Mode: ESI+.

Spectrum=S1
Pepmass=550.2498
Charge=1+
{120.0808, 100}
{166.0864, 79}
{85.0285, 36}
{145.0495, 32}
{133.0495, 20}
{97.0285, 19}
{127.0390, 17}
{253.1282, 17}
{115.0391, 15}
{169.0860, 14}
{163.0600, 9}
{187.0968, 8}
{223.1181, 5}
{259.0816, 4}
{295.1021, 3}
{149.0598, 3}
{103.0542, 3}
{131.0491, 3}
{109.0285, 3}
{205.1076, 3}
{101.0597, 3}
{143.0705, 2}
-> Formula candidates: C24H40NO13+ (score 0.89, explains 100%). The first would be C24H36O13 as [M+NH4]+. If C24H40NO13+: main product ions: 253.1282 C10H21O7+, 223.1181 C9H19O6+, 187.0968 C9H15O4+, 169.0860 C9H13O3+, 166.0864 C9H12NO2+, 163.0600 C6H11O5+, 145.0495 C6H9O4+, 133.0495 C5H9O4+, 127.0390 C6H7O3+, 115.0391 C5H7O3+, 97.0285 C5H5O2+, 85.0285 C4H5O2+. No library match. RT = 32 s

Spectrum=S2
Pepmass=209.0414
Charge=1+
{192.0148, 100} = C6H10NO2S2+ loss of NH3
{88.0217, 86} = C3H6NS+
{122.0093, 18} = C3H8NS2+ loss of C3H5NO2
-> Likely 2-amino-3-(dimethylcarbamothioylsulfanyl)propanoic acid, CN(C)C(=S)SCC(N)C(=O)O (C6H12N2O2S2, [M+H]+). RT = 33 s.
Candidates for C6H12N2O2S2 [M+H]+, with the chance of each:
- 0.75 2-amino-3-(dimethylcarbamothioylsulfanyl)propanoic acid, CN(C)C(=S)SCC(N)C(=O)O
- 0.25 something else

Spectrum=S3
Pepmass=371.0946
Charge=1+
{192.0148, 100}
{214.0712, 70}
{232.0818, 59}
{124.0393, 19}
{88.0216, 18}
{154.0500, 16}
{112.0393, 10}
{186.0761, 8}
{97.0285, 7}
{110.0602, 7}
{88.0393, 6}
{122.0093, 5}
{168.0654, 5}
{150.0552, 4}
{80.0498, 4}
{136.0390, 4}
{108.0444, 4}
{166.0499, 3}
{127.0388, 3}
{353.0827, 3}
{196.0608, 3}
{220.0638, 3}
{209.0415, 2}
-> Formula candidates: C12H23N2O7S2+ (score 0.57, explains 100%). The first would be C12H22N2O7S2 as [M+H]+. If C12H23N2O7S2+: fragment formulas: 186.0761 C8H12NO4+, 168.0654 C8H10NO3+, 154.0500 C7H8NO3+, 124.0393 C6H6NO2+, 112.0393 C5H6NO2+, 110.0602 C6H8NO+, 97.0285 C5H5O2+, 88.0393 C3H6NO2+, 88.0216 C3H6NS+. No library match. RT = 34 s

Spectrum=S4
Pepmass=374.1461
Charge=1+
{136.0619, 100} = C5H6N5+
{107.0492, 67} = C7H7O+
{268.1041, 39} = C10H14N5O4+
{195.1230, 3}
{242.1030, 3}
{374.1450, 3} = C17H20N5O5+ precursor
{221.0739, 2}
-> Likely formula C17H19N5O5 ([M+H]+, ion C17H20N5O5+). Class: Purine nucleosides. RT = 34 s.
Candidates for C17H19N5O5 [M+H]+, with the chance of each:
- 0.30 N6-(4-Hydroxybenzyl)-adenosine, OCC1OC(n2cnc3c(NCc4ccc(O)cc4)ncnc32)C(O)C1O
- 0.70 something else

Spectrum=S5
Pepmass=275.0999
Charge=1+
{275.0999, 100} = C12H16N2NaO4+ precursor
{152.0320, 85} = C5H7NNaO3+
{113.0710, 82} = C5H9N2O+
{257.0897, 53} = C12H14N2NaO3+ loss of H2O
{151.0479, 43} = C5H8N2NaO2+
{129.0312, 32} = C7H6NaO+
{230.0786, 19} = C11H13NNaO3+ loss of CH3NO
{107.0489, 6} = C7H7O+
{258.0741, 6} = C12H13NNaO4+ loss of NH3
{85.0285, 5} = C4H5O2+
{86.0964, 5} = C5H12N+
{130.0498, 3}
{84.0442, 2}
{124.0370, 2}
{97.0282, 2}
{95.0602, 2}
{158.1371, 2}
{146.0580, 2}
{152.0707, 2}
{144.0657, 2}
-> Tentative composition C12H16N2NaO4+. RT = 34 s.
Candidates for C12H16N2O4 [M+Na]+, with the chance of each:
- 0.21 NC(CCC(=O)NCc1ccccc1O)C(=O)O
- 0.10 NC(CCC(=O)NCc1ccc(O)cc1)C(=O)O
- 0.69 something else

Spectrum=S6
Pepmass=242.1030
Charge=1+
{242.1013, 100} = C11H16NO5+ precursor
{136.0619, 97}
{107.0492, 78} = C7H7O+
{174.0762, 56} = C7H12NO4+ loss of C4H4O
{138.0550, 36} = C7H8NO2+
{114.0551, 34} = C5H8NO2+
{174.0400, 31} = C6H8NO5+ loss of C5H8
{224.0913, 18} = C11H14NO4+ loss of H2O
{128.0706, 18} = C6H10NO2+
{88.0394, 13} = C3H6NO2+
{156.0294, 12} = C6H6NO4+ loss of C5H10O
{83.0605, 10}
{100.0758, 9} = C5H10NO+
{196.1085, 7}
{156.0767, 6}
{128.0343, 6} = C5H6NO3+
{130.0499, 5} = C5H8NO3+
{120.0444, 4} = C7H6NO+
{110.0713, 4}
{196.1439, 4}
{87.0443, 4} = C4H7O2+
{136.0862, 4}
{112.0369, 3}
{130.0862, 3}
{121.0285, 2}
{110.0237, 2}
{224.0668, 2}
{84.0445, 2}
-> Tentative composition C11H16NO5+. RT = 34 s

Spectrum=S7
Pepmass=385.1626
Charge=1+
{107.0492, 100} = C7H7O+
{130.0500, 93} = C5H8NO3+
{208.0606, 88} = C10H10NO4+
{85.0286, 61} = C4H5O2+
{81.0337, 49} = C5H5O+
{145.0495, 38} = C6H9O4+
{97.0284, 38} = C5H5O2+
{253.0758, 35}
{331.1287, 25} = C17H19N2O5+ loss of 3 H2O
{164.0710, 23} = C9H10NO2+
{120.0808, 22} = C8H10N+
{127.0391, 22} = C6H7O3+
{86.0602, 21} = C4H8NO+
{133.0493, 20} = C5H9O4+
{252.0730, 16} = C11H12N2O5+•
{349.1385, 15} = C17H21N2O6+ loss of 2 H2O
{166.0867, 14} = C9H12NO2+
{226.0717, 14} = C10H12NO5+
{115.0391, 13} = C5H7O3+
{180.0659, 13} = C9H10NO3+
{162.0551, 12} = C9H8NO2+
{163.0601, 11} = C6H11O5+
{84.0446, 11} = C4H6NO+
{225.0870, 10} = C10H13N2O4+
{137.0598, 8} = C8H9O2+
{109.0285, 8} = C6H5O2+
{96.0446, 7} = C5H6NO+
{169.0861, 7} = C9H13O3+
-> Tentative composition C17H25N2O8+. This ion alone may not settle the call. RT = 35 s

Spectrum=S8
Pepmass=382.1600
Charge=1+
{107.0492, 100} = C7H7O+
{130.0500, 64} = C5H8NO3+
{147.0765, 41} = C5H11N2O3+
{253.1183, 38} = C12H17N2O4+
{88.0758, 21} = C4H10NO+
{220.1183, 19} = C9H18NO5+
{84.0445, 17} = C4H6NO+
{90.0550, 10} = C3H8NO2+
{101.0707, 6} = C4H9N2O+
{136.0762, 6} = C8H10NO+
{202.1078, 5} = C9H16NO4+
{241.0815, 5} = C10H13N2O5+
{207.1125, 4} = C11H15N2O2+
{236.0921, 4}
-> Tentative composition C17H24N3O7+. RT = 35 s

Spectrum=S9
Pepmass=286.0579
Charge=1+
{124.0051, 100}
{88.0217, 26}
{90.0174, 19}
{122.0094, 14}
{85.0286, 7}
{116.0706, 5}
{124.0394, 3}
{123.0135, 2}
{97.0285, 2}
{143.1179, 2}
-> Precursor loses C6H10O5 to 124.0051. Fragments with one fitting formula: 85.0286 C4H5O2+. No formula scored well. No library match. RT = 36 s

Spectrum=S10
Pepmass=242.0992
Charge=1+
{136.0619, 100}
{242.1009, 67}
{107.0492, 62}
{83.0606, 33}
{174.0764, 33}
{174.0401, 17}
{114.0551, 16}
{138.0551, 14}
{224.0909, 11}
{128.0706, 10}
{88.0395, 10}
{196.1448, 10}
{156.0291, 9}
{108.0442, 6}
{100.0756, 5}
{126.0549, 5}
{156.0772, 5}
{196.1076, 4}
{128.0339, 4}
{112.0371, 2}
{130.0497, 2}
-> Tentative composition C9H17NNaO5+. A better scan would help confirm this. RT = 38 s

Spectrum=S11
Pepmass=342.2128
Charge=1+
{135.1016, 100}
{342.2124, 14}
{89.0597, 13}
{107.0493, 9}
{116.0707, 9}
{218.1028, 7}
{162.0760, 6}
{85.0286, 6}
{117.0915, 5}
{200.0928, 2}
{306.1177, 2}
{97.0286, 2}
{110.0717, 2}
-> Formula candidates: C14H32NO8+ (score 0.53, explains 73%). If C14H32NO8+: fragment formulas: 162.0760 C6H12NO4+, 135.1016 C6H15O3+, 117.0915 C6H13O2+, 107.0493 C7H7O+, 89.0597 C4H9O2+, 85.0286 C4H5O2+. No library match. RT = 39 s

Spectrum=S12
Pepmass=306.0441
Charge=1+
{306.0438, 100} = C9H17NNaO5S2+ precursor
{185.0421, 82}
{143.9913, 16} = C3H7NNaS2+
{88.0217, 5} = C3H6NS+
{85.0286, 2}
{107.0493, 2}
-> Likely CN(C)C(=S)SC1OC(CO)C(O)C(O)C1O (C9H17NO5S2, [M+Na]+). RT = 39 s.
Candidates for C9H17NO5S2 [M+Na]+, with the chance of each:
- 0.75 CN(C)C(=S)SC1OC(CO)C(O)C(O)C1O
- 0.25 something else

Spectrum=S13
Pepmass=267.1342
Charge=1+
{121.0649, 100} = C8H9O+
{107.0492, 46} = C7H7O+
{250.1075, 23} = C13H16NO4+ loss of NH3
{84.0446, 22} = C4H6NO+
{144.0656, 22} = C6H10NO3+
{138.0914, 21} = C8H12NO+
{130.0500, 19} = C5H8NO3+
{267.1341, 19} = C13H19N2O4+ precursor
{161.0921, 8} = C6H13N2O3+
{221.1288, 6} = C12H17N2O2+ loss of CH2O2
{199.0718, 4} = C8H11N2O4+ loss of C5H8
{116.0339, 3}
{181.0611, 3}
{138.0552, 2}
{249.1171, 2}
-> [M+H]+ of C13H18N2O4; best candidate, uncertain: gamma-glutamyltyramine, NC(CCC(=O)NCCc1ccc(O)cc1)C(=O)O. Class: Carboxylic acids and derivatives. RT = 39 s.
Candidates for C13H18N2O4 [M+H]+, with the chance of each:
- 0.69 gamma-glutamyltyramine, NC(CCC(=O)NCCc1ccc(O)cc1)C(=O)O
- 0.03 NC(=O)CCC(NCCc1ccc(O)cc1)C(=O)O
- 0.28 something else

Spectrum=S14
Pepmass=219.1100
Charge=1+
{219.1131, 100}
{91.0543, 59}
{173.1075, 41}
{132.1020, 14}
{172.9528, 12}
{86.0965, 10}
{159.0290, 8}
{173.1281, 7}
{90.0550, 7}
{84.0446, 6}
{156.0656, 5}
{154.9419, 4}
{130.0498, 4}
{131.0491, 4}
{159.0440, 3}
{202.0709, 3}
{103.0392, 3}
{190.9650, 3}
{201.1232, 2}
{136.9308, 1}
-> Fragments with one fitting formula: 130.0498 C5H8NO3+, 91.0543 C7H7+, 90.0550 C3H8NO2+, 86.0965 C5H12N+, 84.0446 C4H6NO+. Commonly read as 91.0543 (benzyl or tropylium), 86.0965 (leucine or isoleucine immonium), though other structures fit. No formula scored well. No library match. RT = 44 s

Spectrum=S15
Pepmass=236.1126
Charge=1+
{159.0653, 100} = C7H11O4+ loss of C2H7NO2
{107.0490, 13} = C7H7O+
{130.0864, 9}
{130.0499, 6}
-> Likely triacetin, CC(=O)OCC(COC(C)=O)OC(C)=O (C9H14O6, [M+NH4]+). RT = 46 s.
Candidates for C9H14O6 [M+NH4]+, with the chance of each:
- 0.89 triacetin, CC(=O)OCC(COC(C)=O)OC(C)=O
- 0.04 1,1-diacetyloxypropan-2-yl acetate, CC(=O)OC(C)C(OC(C)=O)OC(C)=O
- 0.07 something else

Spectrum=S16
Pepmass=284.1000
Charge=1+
{122.0093, 100}
{88.0217, 41}
{266.1386, 25}
{178.0589, 22} = C6H9N3NaO2+
{105.0699, 11} = C8H9+
{107.0491, 10} = C7H7O+
{284.1002, 9} = C13H15N3NaO3+ precursor
{138.0631, 7} = C4H9N3NaO+
{85.0286, 7} = C4H5O2+
{137.0599, 6} = C8H9O2+
{110.0213, 5} = C3H5NNaO2+
{248.1281, 5}
{216.0623, 5} = C10H11NNaO3+ loss of C3H4N2
{134.0962, 4} = C9H12N+
{152.0567, 4}
{129.0311, 3}
{127.0387, 3}
{147.0764, 3}
-> Likely formula C13H15N3O3 ([M+Na]+, ion C13H15N3NaO3+). This ion alone may not settle the call. RT = 54 s

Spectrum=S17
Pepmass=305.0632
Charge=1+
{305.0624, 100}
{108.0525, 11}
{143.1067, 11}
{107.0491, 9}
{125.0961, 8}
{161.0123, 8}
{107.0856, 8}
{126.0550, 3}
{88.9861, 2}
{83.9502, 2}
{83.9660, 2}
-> Tentative composition C13H14NaO7+. This ion alone may not settle the call. RT = 57 s

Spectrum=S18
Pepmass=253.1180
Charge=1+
{107.0492, 100} = C7H7O+
{130.0500, 36} = C5H8NO3+
{107.0685, 18}
{166.0865, 17} = C9H12NO2+ loss of C3H5NO2
{120.0808, 16} = C8H10N+
{147.0766, 14} = C5H11N2O3+
{106.0653, 13} = C7H8N+
{253.1191, 12} = C12H17N2O4+ precursor
{124.0759, 11} = C7H10NO+
{84.0445, 10} = C4H6NO+
{207.1129, 6} = C11H15N2O2+ loss of CH2O2
{236.0925, 4}
{235.1083, 3}
-> Tentatively NC(CCC(=O)NCc1ccccc1O)C(=O)O or a related isomer (C12H16N2O4, [M+H]+). Class: Carboxylic acids and derivatives. RT = 58 s.
Candidates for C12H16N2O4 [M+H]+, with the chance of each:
- 0.30 NC(CCC(=O)NCc1ccc(O)cc1)C(=O)O
- 0.07 NC(CCC(=O)NCc1ccccc1O)C(=O)O
- 0.63 something else

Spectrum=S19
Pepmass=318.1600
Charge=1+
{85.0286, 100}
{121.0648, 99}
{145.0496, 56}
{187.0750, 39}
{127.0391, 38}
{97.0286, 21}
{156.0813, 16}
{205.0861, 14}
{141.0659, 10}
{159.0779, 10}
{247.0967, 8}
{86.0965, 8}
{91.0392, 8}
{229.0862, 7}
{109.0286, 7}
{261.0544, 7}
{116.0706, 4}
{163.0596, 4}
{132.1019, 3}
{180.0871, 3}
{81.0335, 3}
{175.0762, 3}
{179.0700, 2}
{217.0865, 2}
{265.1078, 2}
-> Fragments with one fitting formula: 156.0813 C11H10N+, 141.0659 C6H9N2O2+, 109.0286 C6H5O2+, 97.0286 C5H5O2+, 91.0392 C3H7O3+, 86.0965 C5H12N+, 85.0286 C4H5O2+. No formula scored well. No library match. RT = 64 s

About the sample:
Organism: Cucumis melo
Mass spectrometer: Q Exactive
Material: root, start section
Time: 5 days
Project: bacterized roots
